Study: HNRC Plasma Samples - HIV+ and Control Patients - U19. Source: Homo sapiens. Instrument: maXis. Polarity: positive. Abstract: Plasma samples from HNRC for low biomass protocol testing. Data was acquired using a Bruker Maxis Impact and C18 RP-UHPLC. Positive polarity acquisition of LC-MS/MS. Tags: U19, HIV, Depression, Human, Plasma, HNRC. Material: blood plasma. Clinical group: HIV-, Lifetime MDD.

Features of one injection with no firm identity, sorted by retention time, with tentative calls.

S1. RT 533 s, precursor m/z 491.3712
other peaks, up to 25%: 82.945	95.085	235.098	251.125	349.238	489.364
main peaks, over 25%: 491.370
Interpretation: Ion formula probably C28H52NaO5+. Another ion of the same compound would help confirm this.

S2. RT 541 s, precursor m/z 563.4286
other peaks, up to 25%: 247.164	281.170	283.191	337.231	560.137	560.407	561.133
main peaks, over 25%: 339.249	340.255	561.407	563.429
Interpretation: Ion C32H60NaO6+, likely [M+Na]+ of C32H60O6; structure open. This scan alone may not settle the call.

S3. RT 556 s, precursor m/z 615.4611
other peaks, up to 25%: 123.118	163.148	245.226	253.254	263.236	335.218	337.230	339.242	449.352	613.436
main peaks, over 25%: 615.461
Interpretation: Ion formula probably C36H64NaO6+. This scan alone may not settle the call.

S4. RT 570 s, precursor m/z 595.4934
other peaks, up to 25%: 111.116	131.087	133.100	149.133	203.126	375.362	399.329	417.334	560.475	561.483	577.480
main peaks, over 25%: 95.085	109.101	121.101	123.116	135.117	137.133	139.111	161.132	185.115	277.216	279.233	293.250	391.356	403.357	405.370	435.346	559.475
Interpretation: Ion formula probably C36H67O6+.
Ranked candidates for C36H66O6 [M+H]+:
- 0.04 13,24-dioxohexatriacontanedioic acid, O=C(O)CCCCCCCCCCCC(=O)CCCCCCCCCCC(=O)CCCCCCCCCCCC(=O)O
- 0.03 CCCCCCC(O)CC=CCCCCCCC(C(=O)O)C(=CCCCCCCCCO)CCCCCCCC(=O)O
- 0.93 none of these

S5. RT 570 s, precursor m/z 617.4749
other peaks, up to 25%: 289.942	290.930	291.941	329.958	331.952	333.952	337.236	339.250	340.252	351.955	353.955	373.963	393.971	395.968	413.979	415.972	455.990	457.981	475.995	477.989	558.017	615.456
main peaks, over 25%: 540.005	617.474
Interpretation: Ion formula probably C36H66NaO6+. This scan alone may not settle the call.

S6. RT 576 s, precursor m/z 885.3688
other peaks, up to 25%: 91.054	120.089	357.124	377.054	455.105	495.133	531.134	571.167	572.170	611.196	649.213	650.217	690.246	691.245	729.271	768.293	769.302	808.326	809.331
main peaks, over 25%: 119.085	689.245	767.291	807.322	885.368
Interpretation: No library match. No formula scored well. Mass differences fit C6H6 to 807.322. Small ions: 119.085 C9H11+, 91.054 C7H7+.

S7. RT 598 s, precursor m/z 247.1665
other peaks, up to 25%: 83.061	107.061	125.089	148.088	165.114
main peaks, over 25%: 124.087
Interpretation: Ion formula probably C12H19N6+.

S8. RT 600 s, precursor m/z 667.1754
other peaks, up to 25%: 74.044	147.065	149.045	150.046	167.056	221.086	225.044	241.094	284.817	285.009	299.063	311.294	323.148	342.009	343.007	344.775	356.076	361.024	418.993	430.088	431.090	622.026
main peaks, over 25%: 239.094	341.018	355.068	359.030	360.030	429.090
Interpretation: Reads as siloxane background ion.

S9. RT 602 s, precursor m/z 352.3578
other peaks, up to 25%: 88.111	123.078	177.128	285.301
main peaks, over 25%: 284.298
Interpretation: Ion formula probably C23H46NO+. This scan alone may not settle the call. Much of the strong signal is not assigned to this ion.

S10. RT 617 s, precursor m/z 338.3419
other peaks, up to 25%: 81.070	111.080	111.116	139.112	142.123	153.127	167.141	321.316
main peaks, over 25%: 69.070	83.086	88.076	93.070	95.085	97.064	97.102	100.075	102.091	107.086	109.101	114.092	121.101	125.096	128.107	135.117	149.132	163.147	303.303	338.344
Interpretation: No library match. No formula scored well. Mass differences fit NH3 to 321.316. Small ions: 135.117 C10H15+, 121.101 C9H13+, 102.091 C5H12NO+, 100.075 C5H10NO+, 88.076 C4H10NO+.

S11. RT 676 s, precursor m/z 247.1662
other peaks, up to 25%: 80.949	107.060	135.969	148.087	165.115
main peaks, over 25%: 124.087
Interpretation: Ion formula probably C12H19N6+.

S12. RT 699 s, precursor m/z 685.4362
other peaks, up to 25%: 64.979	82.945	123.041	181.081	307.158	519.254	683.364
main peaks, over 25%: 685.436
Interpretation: Ion formula probably C42H63NaO4P+. Another ion of the same compound would help confirm this.

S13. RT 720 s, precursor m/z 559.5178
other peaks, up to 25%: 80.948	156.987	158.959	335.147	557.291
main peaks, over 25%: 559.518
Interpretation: Reads as inorganic or metal-containing ion.

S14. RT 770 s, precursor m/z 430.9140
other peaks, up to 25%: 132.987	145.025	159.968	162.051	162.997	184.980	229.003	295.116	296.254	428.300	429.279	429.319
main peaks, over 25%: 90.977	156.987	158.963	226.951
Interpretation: Likely salt cluster ion: C6H6O12Na7+.

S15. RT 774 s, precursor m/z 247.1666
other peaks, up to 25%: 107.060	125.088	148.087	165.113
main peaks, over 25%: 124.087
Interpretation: Ion formula probably C12H19N6+.

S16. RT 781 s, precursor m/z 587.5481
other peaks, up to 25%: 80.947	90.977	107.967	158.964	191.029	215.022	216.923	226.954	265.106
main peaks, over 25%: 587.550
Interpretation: Reads as inorganic or metal-containing ion.

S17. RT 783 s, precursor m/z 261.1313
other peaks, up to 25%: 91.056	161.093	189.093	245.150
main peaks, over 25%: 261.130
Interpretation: Ion formula probably C10H22NaO6+.

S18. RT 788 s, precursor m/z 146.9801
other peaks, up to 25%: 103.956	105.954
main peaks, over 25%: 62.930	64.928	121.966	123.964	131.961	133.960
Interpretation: Reads as inorganic or metal-containing ion.

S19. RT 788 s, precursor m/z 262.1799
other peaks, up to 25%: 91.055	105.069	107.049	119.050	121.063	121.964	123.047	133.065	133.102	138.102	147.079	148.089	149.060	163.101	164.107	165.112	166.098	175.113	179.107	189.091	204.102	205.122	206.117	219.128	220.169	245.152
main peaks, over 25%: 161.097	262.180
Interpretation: Ion formula C16H24NO2+; adduct and structure open. This scan alone may not settle the call.
